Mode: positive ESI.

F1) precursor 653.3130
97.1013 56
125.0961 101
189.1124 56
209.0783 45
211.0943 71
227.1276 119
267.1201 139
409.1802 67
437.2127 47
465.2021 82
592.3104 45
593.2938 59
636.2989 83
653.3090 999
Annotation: By mass alone: 125.0961 C8H13O+, 97.1013 C7H13+. Formula: undetermined. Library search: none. Elutes at 5.4 min.

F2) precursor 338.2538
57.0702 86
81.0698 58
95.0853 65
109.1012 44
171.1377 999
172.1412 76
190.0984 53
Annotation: Tentatively 2-[2-[2-(2-hydroxyethoxy)ethoxy]ethoxy]ethyl octanoate, CCCCCCCC(=O)OCCOCCOCCOCCO or a related isomer (C16H32O6, [M+NH4]+). Confidence 0.50. Elutes at 5.2 min.
Possible structures for C16H32O6 [M+NH4]+ (probability): 2-[2-[2-(2-hydroxyethoxy)ethoxy]ethoxy]ethyl octanoate, CCCCCCCC(=O)OCCOCCOCCOCCO: 0.32 | none of these: 0.68
Peak assignments: 57.0702 C4H9+ | 81.0698 C6H9+ | 95.0853 C7H11+ | 109.1012 C8H13+ | 171.1377 C10H19O2+ (loss of C6H17NO4)

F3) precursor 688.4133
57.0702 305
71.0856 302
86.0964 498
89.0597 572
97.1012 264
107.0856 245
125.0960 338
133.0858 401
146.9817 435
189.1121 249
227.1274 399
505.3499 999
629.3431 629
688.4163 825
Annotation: Probably PC 25:1;O2, C33H64NO10P, as [M+Na]+. A better scan would help confirm this. Confidence 0.77. Elutes at 7.1 min.
Peak assignments: 57.0702 C4H9+ | 71.0856 C5H11+ | 86.0964 C5H12N+ | 89.0597 C4H9O2+ | 97.1012 C7H13+ | 107.0856 C8H11+ | 125.0960 C8H13O+ | 133.0858 C6H13O3+ | 146.9817 C2H5NaO4P+ | 189.1121 C9H17O4+ | 227.1274 C12H19O4+ | 505.3499 C28H50NaO6+ (loss of C5H14NO4P) | 629.3431 C30H55NaO10P+ (loss of C3H9N) | 688.4163 precursor

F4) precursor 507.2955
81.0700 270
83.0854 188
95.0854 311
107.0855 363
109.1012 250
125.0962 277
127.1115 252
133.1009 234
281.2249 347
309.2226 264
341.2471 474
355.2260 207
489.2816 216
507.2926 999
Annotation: Best ion formula, uncertain: C28H43O8+. Confidence 0.59. Elutes at 5.9 min.
Peak assignments: 81.0700 C6H9+ | 83.0854 C6H11+ | 95.0854 C7H11+ | 107.0855 C8H11+ | 109.1012 C8H13+ | 125.0962 C8H13O+ | 127.1115 C8H15O+ | 133.1009 C10H13+ | 341.2471 C23H33O2+ (loss of C5H10O6) | 355.2260 C23H31O3+ (loss of C5H12O5) | 507.2926 precursor

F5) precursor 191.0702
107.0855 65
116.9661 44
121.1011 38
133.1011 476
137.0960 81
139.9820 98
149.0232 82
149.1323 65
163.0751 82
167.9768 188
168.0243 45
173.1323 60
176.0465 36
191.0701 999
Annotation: Best ion formula, uncertain: C11H11O3+. Elutes at 4.0 min.

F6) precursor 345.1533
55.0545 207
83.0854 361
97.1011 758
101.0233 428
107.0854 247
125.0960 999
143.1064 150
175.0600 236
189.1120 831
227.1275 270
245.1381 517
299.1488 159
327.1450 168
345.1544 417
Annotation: Best ion formula, uncertain: C16H25O8+. Elutes at 3.8 min.
Peak assignments: 55.0545 C4H7+ | 83.0854 C6H11+ | 97.1011 C7H13+ | 101.0233 C4H5O3+ | 107.0854 C8H11+ | 125.0960 C8H13O+ | 143.1064 C8H15O2+ | 175.0600 C7H11O5+ (loss of C9H14O3) | 189.1120 C9H17O4+ (loss of C7H8O4) | 227.1275 C12H19O4+ (loss of C4H6O4) | 245.1381 C12H21O5+ (loss of C4H4O3) | 299.1488 C15H23O6+ (loss of CH2O2) | 345.1544 precursor

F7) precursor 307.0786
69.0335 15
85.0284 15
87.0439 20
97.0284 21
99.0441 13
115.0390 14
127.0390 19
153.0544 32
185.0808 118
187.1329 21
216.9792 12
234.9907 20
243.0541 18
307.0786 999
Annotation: By mass alone: 153.0544 C8H9O3+, 127.0390 C6H7O3+, 115.0390 C5H7O3+, 99.0441 C5H7O2+, 97.0284 C5H5O2+, 87.0439 C4H7O2+, 85.0284 C4H5O2+, 69.0335 C4H5O+. Formula candidates: C13H16NaO7+ (69% of fragment height). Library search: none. Elutes at 2.2 min.

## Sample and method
Source given for the study: built environment
Mass spectrometer: Q Exactive
Preparation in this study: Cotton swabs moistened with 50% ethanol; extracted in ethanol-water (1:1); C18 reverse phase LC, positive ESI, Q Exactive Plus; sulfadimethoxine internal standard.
This injection: material: wood surface swab; extract: 50% ethanol; surface location: couch_Rarmrest; method: C18 positive ESI Q Exactive Plus; setting: research building
Title: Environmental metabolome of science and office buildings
